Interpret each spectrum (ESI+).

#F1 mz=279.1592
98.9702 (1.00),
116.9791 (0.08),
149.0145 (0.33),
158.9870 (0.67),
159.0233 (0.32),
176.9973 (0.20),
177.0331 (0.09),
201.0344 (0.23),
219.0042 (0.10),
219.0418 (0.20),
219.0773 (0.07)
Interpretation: Likely calcium adduct ion: CaC10H27N2O4+. This scan alone may not settle the call. Retention 13 s.

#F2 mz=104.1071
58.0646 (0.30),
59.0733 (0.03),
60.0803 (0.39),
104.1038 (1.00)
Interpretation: Mass differences fit C2H6O to 58.0646. Candidate ion formulas, none certain: C5H14NO+ (94% of fragment height). If C5H14NO+: fragments: 60.0803 C3H10N+, 58.0646 C3H8N+. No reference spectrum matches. Retention 22 s.

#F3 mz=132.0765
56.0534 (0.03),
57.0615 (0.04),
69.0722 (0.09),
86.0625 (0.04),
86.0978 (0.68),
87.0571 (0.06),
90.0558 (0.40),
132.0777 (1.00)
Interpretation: The ion is C4H10N3O2+. Retention 22 s.

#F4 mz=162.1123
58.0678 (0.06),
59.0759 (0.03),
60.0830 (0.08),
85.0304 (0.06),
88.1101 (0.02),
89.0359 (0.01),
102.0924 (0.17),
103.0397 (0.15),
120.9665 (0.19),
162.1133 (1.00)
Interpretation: The ion is C7H16NO3+. Retention 22 s.

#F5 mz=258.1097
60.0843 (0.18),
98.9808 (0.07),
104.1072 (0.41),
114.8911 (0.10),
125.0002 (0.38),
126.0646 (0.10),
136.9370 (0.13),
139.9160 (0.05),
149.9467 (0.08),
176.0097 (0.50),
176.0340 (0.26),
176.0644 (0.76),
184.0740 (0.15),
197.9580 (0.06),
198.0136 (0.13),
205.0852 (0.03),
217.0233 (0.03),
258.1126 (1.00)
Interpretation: The ion is C8H21NO6P+. This scan alone may not settle the call. Retention 23 s.

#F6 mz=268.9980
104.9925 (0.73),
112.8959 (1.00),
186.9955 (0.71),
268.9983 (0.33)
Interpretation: Likely salt cluster ion: C6H9O6Na4+. Retention 23 s.

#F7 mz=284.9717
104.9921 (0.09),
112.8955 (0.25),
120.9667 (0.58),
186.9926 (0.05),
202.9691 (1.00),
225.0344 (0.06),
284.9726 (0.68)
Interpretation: Reads as inorganic or metal-containing ion. Retention 24 s.

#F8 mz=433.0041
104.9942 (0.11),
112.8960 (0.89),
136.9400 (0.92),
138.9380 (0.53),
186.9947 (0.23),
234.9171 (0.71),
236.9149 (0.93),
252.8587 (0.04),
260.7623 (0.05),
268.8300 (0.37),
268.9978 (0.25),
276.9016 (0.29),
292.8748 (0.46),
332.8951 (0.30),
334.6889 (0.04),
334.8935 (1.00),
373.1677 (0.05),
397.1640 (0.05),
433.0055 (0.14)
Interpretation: Reads as inorganic or metal-containing ion. Retention 24 s.

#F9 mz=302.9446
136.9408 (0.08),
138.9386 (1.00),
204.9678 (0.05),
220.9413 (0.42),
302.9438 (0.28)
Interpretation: Reads as inorganic or metal-containing ion. Retention 24 s.

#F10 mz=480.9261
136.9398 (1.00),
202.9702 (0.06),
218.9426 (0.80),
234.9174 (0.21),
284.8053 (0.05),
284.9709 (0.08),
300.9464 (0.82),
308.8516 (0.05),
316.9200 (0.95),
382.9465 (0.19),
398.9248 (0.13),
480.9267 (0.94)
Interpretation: Reads as inorganic or metal-containing ion. Retention 25 s.

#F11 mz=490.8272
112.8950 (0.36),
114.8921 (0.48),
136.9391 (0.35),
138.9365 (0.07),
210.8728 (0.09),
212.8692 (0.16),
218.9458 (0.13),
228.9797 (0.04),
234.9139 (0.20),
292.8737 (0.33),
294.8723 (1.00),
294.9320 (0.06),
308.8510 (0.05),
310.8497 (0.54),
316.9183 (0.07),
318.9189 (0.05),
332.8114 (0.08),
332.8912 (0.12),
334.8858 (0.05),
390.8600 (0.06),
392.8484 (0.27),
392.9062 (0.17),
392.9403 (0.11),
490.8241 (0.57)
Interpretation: Reads as inorganic or metal-containing ion. Retention 25 s.

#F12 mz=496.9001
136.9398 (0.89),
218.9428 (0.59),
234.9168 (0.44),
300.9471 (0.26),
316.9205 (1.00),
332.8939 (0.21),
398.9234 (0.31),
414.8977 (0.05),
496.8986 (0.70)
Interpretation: Reads as inorganic or metal-containing ion. Retention 25 s.

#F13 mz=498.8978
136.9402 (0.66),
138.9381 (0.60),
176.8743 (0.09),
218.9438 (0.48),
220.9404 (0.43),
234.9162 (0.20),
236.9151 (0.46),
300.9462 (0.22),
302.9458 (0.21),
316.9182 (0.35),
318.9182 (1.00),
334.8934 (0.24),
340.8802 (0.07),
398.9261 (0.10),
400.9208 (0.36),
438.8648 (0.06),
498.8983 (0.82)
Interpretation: Reads as inorganic or metal-containing ion. Retention 25 s.

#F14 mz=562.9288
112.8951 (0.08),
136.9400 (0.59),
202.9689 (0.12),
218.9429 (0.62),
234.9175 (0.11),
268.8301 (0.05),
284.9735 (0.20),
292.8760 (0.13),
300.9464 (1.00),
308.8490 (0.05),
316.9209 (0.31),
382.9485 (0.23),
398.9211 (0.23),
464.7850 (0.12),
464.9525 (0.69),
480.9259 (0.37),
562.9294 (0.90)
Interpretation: Reads as inorganic or metal-containing ion. Retention 25 s.

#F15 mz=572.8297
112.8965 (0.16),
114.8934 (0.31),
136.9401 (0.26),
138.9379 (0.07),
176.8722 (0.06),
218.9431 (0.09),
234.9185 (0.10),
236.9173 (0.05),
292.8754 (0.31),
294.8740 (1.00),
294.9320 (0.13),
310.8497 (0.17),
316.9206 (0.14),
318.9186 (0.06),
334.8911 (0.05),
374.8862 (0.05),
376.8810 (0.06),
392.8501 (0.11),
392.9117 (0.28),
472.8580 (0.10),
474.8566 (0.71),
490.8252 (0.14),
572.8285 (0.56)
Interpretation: Reads as inorganic or metal-containing ion. Retention 26 s.

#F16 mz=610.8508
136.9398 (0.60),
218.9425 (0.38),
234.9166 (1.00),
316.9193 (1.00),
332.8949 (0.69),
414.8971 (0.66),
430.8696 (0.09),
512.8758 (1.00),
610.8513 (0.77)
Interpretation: Reads as inorganic or metal-containing ion. Retention 26 s.

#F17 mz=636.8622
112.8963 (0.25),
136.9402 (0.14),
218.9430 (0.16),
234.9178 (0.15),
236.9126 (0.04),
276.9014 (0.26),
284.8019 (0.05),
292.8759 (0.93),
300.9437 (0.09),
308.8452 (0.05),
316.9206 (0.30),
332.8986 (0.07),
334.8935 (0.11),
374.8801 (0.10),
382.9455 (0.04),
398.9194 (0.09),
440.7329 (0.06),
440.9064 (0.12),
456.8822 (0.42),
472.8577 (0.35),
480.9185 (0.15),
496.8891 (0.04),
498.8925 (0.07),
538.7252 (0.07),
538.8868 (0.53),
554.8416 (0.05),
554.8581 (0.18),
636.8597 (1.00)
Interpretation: Reads as inorganic or metal-containing ion. Retention 26 s.

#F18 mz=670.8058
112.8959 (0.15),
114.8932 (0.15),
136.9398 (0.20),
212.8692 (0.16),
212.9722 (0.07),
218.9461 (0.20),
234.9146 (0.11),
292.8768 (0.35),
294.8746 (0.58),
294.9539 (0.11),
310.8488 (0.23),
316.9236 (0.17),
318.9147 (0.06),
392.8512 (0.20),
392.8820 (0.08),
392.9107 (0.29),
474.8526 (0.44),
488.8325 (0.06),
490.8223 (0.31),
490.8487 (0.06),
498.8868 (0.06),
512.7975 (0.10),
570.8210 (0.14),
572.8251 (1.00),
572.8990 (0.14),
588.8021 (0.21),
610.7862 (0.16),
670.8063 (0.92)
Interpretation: Reads as inorganic or metal-containing ion. This scan alone may not settle the call. Retention 26 s.

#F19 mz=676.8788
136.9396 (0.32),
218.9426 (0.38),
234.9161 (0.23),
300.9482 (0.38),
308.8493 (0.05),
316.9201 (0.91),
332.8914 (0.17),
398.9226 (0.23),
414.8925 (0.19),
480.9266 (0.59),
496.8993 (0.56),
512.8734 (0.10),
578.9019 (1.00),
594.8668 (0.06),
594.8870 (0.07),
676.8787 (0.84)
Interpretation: Reads as inorganic or metal-containing ion. Retention 26 s.

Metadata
Sample origin: Rattus norvegicus
This injection: time: 52 weeks of diet; method: reversed phase LC-QTOF; genotype: low capacity runner; material: plasma; feeding state: Fed; treatment: ad libitum feeding
Project: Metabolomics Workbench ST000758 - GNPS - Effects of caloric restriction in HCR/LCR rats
